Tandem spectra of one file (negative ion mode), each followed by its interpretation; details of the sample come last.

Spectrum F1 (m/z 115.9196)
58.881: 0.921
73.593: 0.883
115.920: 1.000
Likely inorganic or metal-containing ion. This scan alone may not settle the call. tR 0.4 min. Collision energy 30.

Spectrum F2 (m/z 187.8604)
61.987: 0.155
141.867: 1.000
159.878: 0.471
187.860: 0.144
Likely inorganic or metal-containing ion. tR 0.0 min. Collision energy 30.

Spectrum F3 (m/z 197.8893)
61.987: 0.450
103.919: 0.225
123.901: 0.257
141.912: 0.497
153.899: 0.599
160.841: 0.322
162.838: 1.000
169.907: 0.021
Likely inorganic or metal-containing ion. tR 0.0 min. Collision energy 30.

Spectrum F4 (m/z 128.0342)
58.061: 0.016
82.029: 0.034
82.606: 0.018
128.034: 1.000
Tentative composition C5H6NO3-. This scan alone may not settle the call. tR 0.2 min. Collision energy 30.

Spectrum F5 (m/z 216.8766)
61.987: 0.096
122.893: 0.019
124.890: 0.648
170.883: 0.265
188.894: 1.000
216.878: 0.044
Likely inorganic or metal-containing ion. tR 0.0 min. Collision energy 30.

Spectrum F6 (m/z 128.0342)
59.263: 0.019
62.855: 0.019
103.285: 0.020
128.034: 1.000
Tentative composition C5H6NO3-. This scan alone may not settle the call. tR 0.1 min. Collision energy 30.

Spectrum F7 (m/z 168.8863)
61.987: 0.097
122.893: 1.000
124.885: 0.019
Likely inorganic or metal-containing ion. tR 0.1 min. Collision energy 30.

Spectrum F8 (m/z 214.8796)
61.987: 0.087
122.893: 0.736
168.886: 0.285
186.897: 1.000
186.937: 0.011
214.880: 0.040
Likely inorganic or metal-containing ion. tR 0.0 min. Collision energy 30.

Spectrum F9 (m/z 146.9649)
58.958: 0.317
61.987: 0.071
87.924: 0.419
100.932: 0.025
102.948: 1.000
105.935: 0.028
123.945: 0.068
Likely inorganic or metal-containing ion. The spectrum may be mixed. tR 0.0 min. Collision energy 30.

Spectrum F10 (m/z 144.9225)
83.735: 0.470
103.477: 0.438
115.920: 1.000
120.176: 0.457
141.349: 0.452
Likely inorganic or metal-containing ion. This scan alone may not settle the call. tR 0.4 min. Collision energy 30.

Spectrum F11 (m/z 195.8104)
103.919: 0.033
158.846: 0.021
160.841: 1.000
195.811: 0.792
Likely inorganic or metal-containing ion. This scan alone may not settle the call. tR 0.3 min. Collision energy 30.

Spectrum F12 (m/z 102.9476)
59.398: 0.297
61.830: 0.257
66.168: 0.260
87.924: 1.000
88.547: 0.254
Likely inorganic or metal-containing ion. This scan alone may not settle the call. tR 0.1 min. Collision energy 30.

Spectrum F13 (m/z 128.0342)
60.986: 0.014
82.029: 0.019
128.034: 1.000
Tentative composition C5H6NO3-. This scan alone may not settle the call. tR 0.3 min. Collision energy 30.
Annotated peaks: 82.029 C4H4NO- (loss of CH2O2) | 128.034 precursor

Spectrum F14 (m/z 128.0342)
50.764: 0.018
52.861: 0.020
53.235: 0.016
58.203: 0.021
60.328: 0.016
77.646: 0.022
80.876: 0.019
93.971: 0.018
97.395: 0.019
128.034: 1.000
Tentative composition C5H6NO3-. This scan alone may not settle the call. tR 0.4 min. Collision energy 30.

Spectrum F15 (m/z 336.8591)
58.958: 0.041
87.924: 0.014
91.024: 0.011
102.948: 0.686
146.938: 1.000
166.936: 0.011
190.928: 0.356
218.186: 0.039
Likely inorganic or metal-containing ion. tR 0.0 min. Collision energy 30.

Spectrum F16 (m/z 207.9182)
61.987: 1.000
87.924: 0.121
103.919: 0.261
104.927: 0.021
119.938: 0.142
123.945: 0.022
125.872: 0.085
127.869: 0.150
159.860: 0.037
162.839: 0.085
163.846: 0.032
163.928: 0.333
Likely inorganic or metal-containing ion. tR 0.0 min. Collision energy 30.

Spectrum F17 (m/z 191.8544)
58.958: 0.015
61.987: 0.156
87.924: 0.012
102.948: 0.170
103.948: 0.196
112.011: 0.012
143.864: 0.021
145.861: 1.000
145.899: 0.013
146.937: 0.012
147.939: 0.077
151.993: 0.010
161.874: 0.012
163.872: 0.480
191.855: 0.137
Likely inorganic or metal-containing ion. tR 0.1 min. Collision energy 30.

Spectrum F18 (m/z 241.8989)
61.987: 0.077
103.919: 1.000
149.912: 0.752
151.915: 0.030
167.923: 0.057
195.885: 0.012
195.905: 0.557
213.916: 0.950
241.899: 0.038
Likely inorganic or metal-containing ion. tR 0.0 min. Collision energy 30.

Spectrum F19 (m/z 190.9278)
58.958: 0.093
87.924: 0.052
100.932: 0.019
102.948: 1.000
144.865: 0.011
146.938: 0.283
Likely inorganic or metal-containing ion. tR 0.0 min. Collision energy 30.

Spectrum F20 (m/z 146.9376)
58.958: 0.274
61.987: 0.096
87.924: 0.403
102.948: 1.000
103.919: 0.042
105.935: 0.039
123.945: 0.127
Likely inorganic or metal-containing ion. tR 0.0 min. Collision energy 30.

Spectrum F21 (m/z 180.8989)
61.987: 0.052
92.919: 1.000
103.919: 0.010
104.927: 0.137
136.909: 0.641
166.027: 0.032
Likely inorganic or metal-containing ion. tR 0.1 min. Collision energy 30.

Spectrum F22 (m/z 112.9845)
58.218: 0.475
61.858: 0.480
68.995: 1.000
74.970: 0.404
Composition C2F3O2-; not identified further. This scan alone may not settle the call. Much of the strong signal is not assigned to this ion. tR 0.3 min. Collision energy 30.

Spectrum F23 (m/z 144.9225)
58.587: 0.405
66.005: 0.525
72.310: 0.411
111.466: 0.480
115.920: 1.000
Likely inorganic or metal-containing ion. This scan alone may not settle the call. tR 0.3 min. Collision energy 30.

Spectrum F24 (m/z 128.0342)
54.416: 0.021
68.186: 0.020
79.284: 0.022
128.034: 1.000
Tentative composition C5H6NO3-. This scan alone may not settle the call. tR 0.0 min. Collision energy 30.

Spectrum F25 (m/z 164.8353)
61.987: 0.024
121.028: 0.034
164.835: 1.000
Likely inorganic or metal-containing ion. This scan alone may not settle the call. tR 0.1 min. Collision energy 30.

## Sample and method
Organism: Arabidopsis thaliana
Instrument: Thermo Q Exactive HF hybrid Orbitrap
Material: plant tissue
Method: HILIC amide, negative mode
Project: Arabidopsis Nit1 knockout metabolomics
